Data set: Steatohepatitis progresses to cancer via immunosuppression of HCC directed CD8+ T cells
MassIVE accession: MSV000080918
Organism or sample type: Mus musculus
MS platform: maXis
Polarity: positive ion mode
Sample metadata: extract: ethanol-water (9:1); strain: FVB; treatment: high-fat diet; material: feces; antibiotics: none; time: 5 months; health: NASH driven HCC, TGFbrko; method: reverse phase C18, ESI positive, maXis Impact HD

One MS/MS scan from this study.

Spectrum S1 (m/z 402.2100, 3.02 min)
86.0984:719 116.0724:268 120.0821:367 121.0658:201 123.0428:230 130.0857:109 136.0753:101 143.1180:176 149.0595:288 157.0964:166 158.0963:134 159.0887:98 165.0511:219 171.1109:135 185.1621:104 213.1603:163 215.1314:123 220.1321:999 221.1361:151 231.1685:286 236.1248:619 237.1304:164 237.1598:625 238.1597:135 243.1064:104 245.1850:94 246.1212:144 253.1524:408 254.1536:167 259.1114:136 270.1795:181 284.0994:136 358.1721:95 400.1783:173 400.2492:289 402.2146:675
Small ions: 158.0963 C11H12N+, 121.0658 C8H9O+. No confident formula. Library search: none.
